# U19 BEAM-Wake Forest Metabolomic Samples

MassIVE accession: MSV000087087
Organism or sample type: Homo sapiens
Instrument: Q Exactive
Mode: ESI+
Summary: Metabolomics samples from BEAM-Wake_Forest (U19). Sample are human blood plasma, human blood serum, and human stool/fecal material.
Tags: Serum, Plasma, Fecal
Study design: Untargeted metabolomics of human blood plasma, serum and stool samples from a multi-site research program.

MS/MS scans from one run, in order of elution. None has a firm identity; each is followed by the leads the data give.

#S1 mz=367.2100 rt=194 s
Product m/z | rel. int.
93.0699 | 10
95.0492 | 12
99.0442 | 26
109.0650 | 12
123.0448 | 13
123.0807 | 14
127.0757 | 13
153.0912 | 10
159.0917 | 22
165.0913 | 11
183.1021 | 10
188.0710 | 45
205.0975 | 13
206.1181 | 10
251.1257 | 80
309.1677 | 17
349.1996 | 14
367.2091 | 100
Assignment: Best ion formula, uncertain: C18H32NaO6+. A better scan would help confirm this. Estimated probability 0.74.
Peaks: m/z 367.2091 C18H32NaO6+ (precursor) | m/z 349.1996 C18H30NaO5+ (loss of H2O) | m/z 309.1677 C15H26NaO5+ (loss of C3H6O) | m/z 251.1257 C12H20NaO4+ | m/z 183.1021 C10H15O3+ | m/z 165.0913 C10H13O2+ | m/z 153.0912 C9H13O2+ | m/z 127.0757 C7H11O2+ | m/z 123.0807 C8H11O+ | m/z 123.0448 C7H7O2+ | m/z 109.0650 C7H9O+ | m/z 99.0442 C5H7O2+ | m/z 95.0492 C6H7O+ | m/z 93.0699 C7H9+

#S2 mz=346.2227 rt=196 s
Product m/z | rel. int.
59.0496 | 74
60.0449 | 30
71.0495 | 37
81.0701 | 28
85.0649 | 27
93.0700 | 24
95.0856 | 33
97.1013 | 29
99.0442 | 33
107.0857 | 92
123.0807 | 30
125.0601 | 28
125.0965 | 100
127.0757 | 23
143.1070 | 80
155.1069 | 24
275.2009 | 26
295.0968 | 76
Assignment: The ion is C17H32NO6+. A better scan would help confirm this. Estimated probability 0.96.
Peaks: m/z 155.1069 C9H15O2+ | m/z 143.1070 C8H15O2+ | m/z 127.0757 C7H11O2+ | m/z 125.0965 C8H13O+ | m/z 125.0601 C7H9O2+ | m/z 123.0807 C8H11O+ | m/z 107.0857 C8H11+ | m/z 99.0442 C5H7O2+ | m/z 97.1013 C7H13+ | m/z 95.0856 C7H11+ | m/z 93.0700 C7H9+ | m/z 85.0649 C5H9O+ | m/z 81.0701 C6H9+ | m/z 71.0495 C4H7O+ | m/z 59.0496 C3H7O+

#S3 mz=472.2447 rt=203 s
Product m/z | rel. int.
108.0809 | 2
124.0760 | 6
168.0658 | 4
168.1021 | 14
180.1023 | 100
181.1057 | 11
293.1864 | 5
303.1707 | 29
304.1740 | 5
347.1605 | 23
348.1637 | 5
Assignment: Best ion formula, uncertain: C25H34N3O6+. Estimated probability 0.60.
Peaks: m/z 347.1605 C18H23N2O5+ | m/z 303.1707 C17H23N2O3+ | m/z 293.1864 C16H25N2O3+ | m/z 180.1023 C10H14NO2+ | m/z 168.1021 C9H14NO2+ | m/z 168.0658 C8H10NO3+ | m/z 124.0760 C7H10NO+

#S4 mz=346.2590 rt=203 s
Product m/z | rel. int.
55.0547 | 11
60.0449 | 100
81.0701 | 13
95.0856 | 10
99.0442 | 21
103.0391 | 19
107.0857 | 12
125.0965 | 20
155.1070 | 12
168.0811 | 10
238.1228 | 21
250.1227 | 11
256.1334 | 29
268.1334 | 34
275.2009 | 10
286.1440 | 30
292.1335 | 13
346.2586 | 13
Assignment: Best ion formula, uncertain: C18H36NO5+. A better scan would help confirm this. Estimated probability 0.79.
Peaks: m/z 346.2586 C18H36NO5+ (precursor) | m/z 275.2009 C18H27O2+ (loss of H9NO3) | m/z 155.1070 C9H15O2+ | m/z 125.0965 C8H13O+ | m/z 107.0857 C8H11+ | m/z 103.0391 C4H7O3+ | m/z 99.0442 C5H7O2+ | m/z 95.0856 C7H11+ | m/z 81.0701 C6H9+ | m/z 55.0547 C4H7+

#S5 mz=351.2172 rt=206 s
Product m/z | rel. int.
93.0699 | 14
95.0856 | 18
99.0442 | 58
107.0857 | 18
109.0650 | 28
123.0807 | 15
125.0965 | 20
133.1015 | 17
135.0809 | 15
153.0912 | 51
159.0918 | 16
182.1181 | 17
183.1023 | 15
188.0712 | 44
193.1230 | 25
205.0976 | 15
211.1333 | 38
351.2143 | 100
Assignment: Small ions: 159.0918 C10H11N2+, 153.0912 C9H13O2+, 135.0809 C9H11O+, 133.1015 C10H13+, 125.0965 C8H13O+, 123.0807 C8H11O+, 109.0650 C7H9O+, 107.0857 C8H11+, 99.0442 C5H7O2+, 95.0856 C7H11+, 93.0699 C7H9+. Commonly read as 159.0918 (tryptophan immonium), though other structures fit. Formula: undetermined. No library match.

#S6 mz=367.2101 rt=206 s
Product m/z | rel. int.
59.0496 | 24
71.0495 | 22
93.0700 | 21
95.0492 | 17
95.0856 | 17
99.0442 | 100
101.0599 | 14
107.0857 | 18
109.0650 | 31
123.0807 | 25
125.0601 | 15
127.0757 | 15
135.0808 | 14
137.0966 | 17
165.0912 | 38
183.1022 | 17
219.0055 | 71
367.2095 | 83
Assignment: Best ion formula, uncertain: C18H32NaO6+. Estimated probability 0.64.
Peaks: m/z 367.2095 C18H32NaO6+ (precursor) | m/z 183.1022 C10H15O3+ | m/z 165.0912 C10H13O2+ | m/z 137.0966 C9H13O+ | m/z 135.0808 C9H11O+ | m/z 127.0757 C7H11O2+ | m/z 125.0601 C7H9O2+ | m/z 123.0807 C8H11O+ | m/z 109.0650 C7H9O+ | m/z 107.0857 C8H11+ | m/z 101.0599 C5H9O2+ | m/z 99.0442 C5H7O2+ | m/z 95.0856 C7H11+ | m/z 95.0492 C6H7O+ | m/z 93.0700 C7H9+ | m/z 71.0495 C4H7O+ | m/z 59.0496 C3H7O+

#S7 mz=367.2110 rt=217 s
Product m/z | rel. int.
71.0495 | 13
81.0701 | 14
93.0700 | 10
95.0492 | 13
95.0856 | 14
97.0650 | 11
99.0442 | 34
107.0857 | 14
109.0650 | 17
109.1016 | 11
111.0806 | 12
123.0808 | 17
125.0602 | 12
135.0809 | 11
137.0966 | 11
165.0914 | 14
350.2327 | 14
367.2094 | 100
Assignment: Ranked ion formulas (unconfirmed): C20H31O6+, score 0.84. If C20H31O6+: fragment formulas: 165.0914 C10H13O2+, 137.0966 C9H13O+, 135.0809 C9H11O+, 125.0602 C7H9O2+, 123.0808 C8H11O+, 111.0806 C7H11O+, 109.1016 C8H13+, 109.0650 C7H9O+, 107.0857 C8H11+, 99.0442 C5H7O2+, 97.0650 C6H9O+, 95.0856 C7H11+, 95.0492 C6H7O+, 93.0700 C7H9+, 81.0701 C6H9+, 71.0495 C4H7O+. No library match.

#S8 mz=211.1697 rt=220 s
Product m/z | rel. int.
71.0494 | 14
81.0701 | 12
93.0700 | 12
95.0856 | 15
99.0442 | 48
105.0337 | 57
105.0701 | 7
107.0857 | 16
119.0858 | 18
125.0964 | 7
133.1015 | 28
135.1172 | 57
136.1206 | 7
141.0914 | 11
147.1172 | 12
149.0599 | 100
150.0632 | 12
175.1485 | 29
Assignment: C13H23O2+; most likely C13H22O2 as [M+H]+. No structure assigned. Estimated probability 0.99.
Peaks: m/z 175.1485 C13H19+ (loss of 2 H2O) | m/z 147.1172 C11H15+ (loss of C2H8O2) | m/z 141.0914 C8H13O2+ (loss of C5H10) | m/z 135.1172 C10H15+ (loss of C3H8O2) | m/z 133.1015 C10H13+ (loss of C3H10O2) | m/z 125.0964 C8H13O+ (loss of C5H10O) | m/z 107.0857 C8H11+ | m/z 105.0701 C8H9+ | m/z 99.0442 C5H7O2+ | m/z 95.0856 C7H11+ | m/z 93.0700 C7H9+ | m/z 81.0701 C6H9+ | m/z 71.0494 C4H7O+

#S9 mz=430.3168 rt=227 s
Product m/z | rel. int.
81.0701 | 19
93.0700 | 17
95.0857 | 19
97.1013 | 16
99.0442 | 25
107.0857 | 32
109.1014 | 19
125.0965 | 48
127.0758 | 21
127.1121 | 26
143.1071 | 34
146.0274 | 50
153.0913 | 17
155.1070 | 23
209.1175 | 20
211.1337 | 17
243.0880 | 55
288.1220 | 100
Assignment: Best ion formula, uncertain: C23H44NO6+. Another ion of the same compound would help confirm this. Estimated probability 0.80.
Peaks: m/z 211.1337 C12H19O3+ | m/z 209.1175 C12H17O3+ | m/z 155.1070 C9H15O2+ | m/z 153.0913 C9H13O2+ | m/z 143.1071 C8H15O2+ | m/z 127.1121 C8H15O+ | m/z 127.0758 C7H11O2+ | m/z 125.0965 C8H13O+ | m/z 109.1014 C8H13+ | m/z 107.0857 C8H11+ | m/z 99.0442 C5H7O2+ | m/z 97.1013 C7H13+ | m/z 95.0857 C7H11+ | m/z 93.0700 C7H9+ | m/z 81.0701 C6H9+

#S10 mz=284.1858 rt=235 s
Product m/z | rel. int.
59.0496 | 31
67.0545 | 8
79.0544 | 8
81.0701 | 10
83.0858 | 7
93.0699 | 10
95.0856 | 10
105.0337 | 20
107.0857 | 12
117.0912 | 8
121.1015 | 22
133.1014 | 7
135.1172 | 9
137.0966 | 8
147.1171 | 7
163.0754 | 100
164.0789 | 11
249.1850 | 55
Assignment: C15H26NO4+; most likely C15H22O4 as [M+NH4]+. No structure assigned. Much of the strong signal is not assigned to this ion.

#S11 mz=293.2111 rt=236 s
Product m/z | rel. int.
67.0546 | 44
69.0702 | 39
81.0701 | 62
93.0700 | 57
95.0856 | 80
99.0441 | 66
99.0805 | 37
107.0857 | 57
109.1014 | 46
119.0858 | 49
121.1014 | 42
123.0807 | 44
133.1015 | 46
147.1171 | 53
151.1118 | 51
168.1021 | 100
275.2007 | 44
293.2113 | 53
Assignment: The ion is C18H29O3+. Estimated probability 1.00.
Peaks: m/z 293.2113 C18H29O3+ (precursor) | m/z 275.2007 C18H27O2+ (loss of H2O) | m/z 151.1118 C10H15O+ | m/z 147.1171 C11H15+ | m/z 133.1015 C10H13+ | m/z 123.0807 C8H11O+ | m/z 121.1014 C9H13+ | m/z 119.0858 C9H11+ | m/z 109.1014 C8H13+ | m/z 107.0857 C8H11+ | m/z 99.0805 C6H11O+ | m/z 99.0441 C5H7O2+ | m/z 95.0856 C7H11+ | m/z 93.0700 C7H9+ | m/z 81.0701 C6H9+ | m/z 69.0702 C5H9+ | m/z 67.0546 C5H7+

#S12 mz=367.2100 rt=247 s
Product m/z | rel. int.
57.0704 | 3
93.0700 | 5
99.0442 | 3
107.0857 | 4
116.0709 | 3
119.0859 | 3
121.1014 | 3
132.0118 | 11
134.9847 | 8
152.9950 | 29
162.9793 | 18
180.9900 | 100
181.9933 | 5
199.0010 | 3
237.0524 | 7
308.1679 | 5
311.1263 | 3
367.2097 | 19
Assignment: Best ion formula, uncertain: C18H32NaO6+. A better scan would help confirm this.

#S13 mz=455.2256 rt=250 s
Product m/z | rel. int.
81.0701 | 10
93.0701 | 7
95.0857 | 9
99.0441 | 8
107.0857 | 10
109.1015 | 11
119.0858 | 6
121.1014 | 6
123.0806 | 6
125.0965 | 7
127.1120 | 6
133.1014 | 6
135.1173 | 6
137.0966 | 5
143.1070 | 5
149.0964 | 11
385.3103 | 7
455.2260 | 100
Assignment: Best ion formula, uncertain: C21H36NaO9+.
Peaks: m/z 455.2260 C21H36NaO9+ (precursor) | m/z 149.0964 C10H13O+ | m/z 143.1070 C8H15O2+ | m/z 137.0966 C9H13O+ | m/z 135.1173 C10H15+ | m/z 133.1014 C10H13+ | m/z 127.1120 C8H15O+ | m/z 125.0965 C8H13O+ | m/z 123.0806 C8H11O+ | m/z 121.1014 C9H13+ | m/z 119.0858 C9H11+ | m/z 109.1015 C8H13+ | m/z 107.0857 C8H11+ | m/z 99.0441 C5H7O2+ | m/z 95.0857 C7H11+ | m/z 93.0701 C7H9+ | m/z 81.0701 C6H9+

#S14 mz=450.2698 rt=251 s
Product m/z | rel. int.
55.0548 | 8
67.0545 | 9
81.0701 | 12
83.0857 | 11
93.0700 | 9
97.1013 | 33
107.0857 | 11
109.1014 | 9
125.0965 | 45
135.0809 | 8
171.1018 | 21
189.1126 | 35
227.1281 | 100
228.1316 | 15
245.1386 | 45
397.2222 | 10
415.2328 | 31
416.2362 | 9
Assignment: Best ion formula, uncertain: C21H40NO9+.
Peaks: m/z 415.2328 C21H35O8+ (loss of H2O + NH3) | m/z 397.2222 C21H33O7+ (loss of 2 H2O + NH3) | m/z 245.1386 C12H21O5+ | m/z 227.1281 C12H19O4+ | m/z 189.1126 C9H17O4+ | m/z 171.1018 C9H15O3+ | m/z 135.0809 C9H11O+ | m/z 125.0965 C8H13O+ | m/z 109.1014 C8H13+ | m/z 107.0857 C8H11+ | m/z 97.1013 C7H13+ | m/z 93.0700 C7H9+ | m/z 83.0857 C6H11+ | m/z 81.0701 C6H9+ | m/z 67.0545 C5H7+ | m/z 55.0548 C4H7+

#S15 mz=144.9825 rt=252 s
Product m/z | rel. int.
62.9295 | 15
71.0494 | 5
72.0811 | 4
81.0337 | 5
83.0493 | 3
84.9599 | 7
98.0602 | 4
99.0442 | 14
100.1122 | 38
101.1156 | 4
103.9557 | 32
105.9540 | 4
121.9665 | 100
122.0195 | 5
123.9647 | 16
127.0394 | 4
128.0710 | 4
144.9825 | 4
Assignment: Reads as inorganic or metal-containing ion. A better scan would help confirm this. Estimated probability 0.78.

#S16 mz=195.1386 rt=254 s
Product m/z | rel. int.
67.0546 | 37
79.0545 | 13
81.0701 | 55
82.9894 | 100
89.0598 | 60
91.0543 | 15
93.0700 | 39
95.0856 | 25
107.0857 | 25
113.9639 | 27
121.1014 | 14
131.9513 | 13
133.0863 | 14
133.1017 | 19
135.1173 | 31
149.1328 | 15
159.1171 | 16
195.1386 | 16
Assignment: The ion is C12H19O2+. Estimated probability 0.99.
Peaks: m/z 195.1386 C12H19O2+ (precursor) | m/z 159.1171 C12H15+ (loss of 2 H2O) | m/z 149.1328 C11H17+ (loss of CH2O2) | m/z 135.1173 C10H15+ (loss of C2H4O2) | m/z 133.1017 C10H13+ (loss of C2H6O2) | m/z 121.1014 C9H13+ (loss of C3H6O2) | m/z 107.0857 C8H11+ (loss of C4H8O2) | m/z 95.0856 C7H11+ | m/z 93.0700 C7H9+ | m/z 91.0543 C7H7+ | m/z 81.0701 C6H9+ | m/z 79.0545 C6H7+ | m/z 67.0546 C5H7+

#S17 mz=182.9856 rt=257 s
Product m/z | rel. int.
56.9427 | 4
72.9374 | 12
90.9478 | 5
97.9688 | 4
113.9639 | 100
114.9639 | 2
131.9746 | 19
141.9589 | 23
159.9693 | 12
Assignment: Reads as inorganic or metal-containing ion. Estimated probability 0.80.

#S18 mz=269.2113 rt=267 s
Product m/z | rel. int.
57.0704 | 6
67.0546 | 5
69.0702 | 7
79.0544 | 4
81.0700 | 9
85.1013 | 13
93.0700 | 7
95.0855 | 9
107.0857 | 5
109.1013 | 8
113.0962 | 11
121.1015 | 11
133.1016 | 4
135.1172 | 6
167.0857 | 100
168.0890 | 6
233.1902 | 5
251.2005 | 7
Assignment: The ion is C16H29O3+.

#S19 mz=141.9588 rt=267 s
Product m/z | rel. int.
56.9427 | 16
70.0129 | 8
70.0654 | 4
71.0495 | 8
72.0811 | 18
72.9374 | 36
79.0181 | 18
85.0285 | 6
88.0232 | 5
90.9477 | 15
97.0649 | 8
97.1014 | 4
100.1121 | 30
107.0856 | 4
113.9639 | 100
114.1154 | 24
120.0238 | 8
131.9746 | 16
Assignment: Probably not a sample metabolite as such: iron adduct ion, FeC3H4NO2+. Estimated probability 0.97.

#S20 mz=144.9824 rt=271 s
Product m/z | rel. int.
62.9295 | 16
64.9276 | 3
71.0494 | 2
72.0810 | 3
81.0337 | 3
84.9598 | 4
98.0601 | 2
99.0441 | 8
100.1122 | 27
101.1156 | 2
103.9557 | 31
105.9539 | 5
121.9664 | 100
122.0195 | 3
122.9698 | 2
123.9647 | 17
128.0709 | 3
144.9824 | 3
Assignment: Reads as inorganic or metal-containing ion. A better scan would help confirm this. Estimated probability 0.78.

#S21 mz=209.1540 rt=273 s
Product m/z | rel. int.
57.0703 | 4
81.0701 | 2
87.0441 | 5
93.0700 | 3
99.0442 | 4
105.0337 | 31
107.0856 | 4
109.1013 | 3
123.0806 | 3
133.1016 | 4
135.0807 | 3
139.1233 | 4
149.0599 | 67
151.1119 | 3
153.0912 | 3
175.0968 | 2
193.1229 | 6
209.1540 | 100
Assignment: Best ion formula, uncertain: C13H21O2+.

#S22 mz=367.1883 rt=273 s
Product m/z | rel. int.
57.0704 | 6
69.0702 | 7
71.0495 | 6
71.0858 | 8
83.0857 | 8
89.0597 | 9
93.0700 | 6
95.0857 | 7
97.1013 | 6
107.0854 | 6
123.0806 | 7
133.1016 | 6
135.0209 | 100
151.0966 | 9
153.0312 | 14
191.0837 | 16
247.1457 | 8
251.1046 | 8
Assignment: Small ions: 151.0966 C6H15O4+, 133.1016 C10H13+, 123.0806 C8H11O+, 107.0854 C8H11+, 97.1013 C7H13+, 95.0857 C7H11+, 93.0700 C7H9+, 89.0597 C4H9O2+, 83.0857 C6H11+, 71.0858 C5H11+, 71.0495 C4H7O+, 69.0702 C5H9+, 57.0704 C4H9+. Ranked ion formulas (unconfirmed): C16H32O7P+, score 0.42; C21H28NaO4+, score 0.14. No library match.

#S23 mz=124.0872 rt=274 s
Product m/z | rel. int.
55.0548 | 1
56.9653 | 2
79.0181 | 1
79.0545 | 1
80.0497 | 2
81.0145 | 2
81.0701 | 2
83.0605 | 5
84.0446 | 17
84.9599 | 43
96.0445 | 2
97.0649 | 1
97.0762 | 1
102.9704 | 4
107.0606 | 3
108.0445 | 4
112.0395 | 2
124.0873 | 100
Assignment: Best ion formula, uncertain: C6H10N3+. This spectrum alone may not be enough to confirm it.

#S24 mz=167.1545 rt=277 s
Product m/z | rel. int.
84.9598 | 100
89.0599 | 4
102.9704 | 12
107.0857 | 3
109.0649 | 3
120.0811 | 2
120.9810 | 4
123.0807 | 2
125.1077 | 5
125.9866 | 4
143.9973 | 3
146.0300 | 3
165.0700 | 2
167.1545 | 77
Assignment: Best ion formula, uncertain: C10H19N2+. This spectrum alone may not be enough to confirm it. Much of the strong signal is not assigned to this ion.

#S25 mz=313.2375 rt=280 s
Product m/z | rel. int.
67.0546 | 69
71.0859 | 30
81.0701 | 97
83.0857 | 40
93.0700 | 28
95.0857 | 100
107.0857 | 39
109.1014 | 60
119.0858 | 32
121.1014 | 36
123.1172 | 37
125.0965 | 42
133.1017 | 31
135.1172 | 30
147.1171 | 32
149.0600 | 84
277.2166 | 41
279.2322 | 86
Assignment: Neutral losses: 2 H2O to 277.2166. Small ions: 135.1172 C10H15+, 125.0965 C8H13O+, 123.1172 C9H15+, 121.1014 C9H13+, 109.1014 C8H13+, 107.0857 C8H11+, 95.0857 C7H11+, 93.0700 C7H9+, 83.0857 C6H11+, 81.0701 C6H9+, 71.0859 C5H11+, 67.0546 C5H7+. Formula: undetermined. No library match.
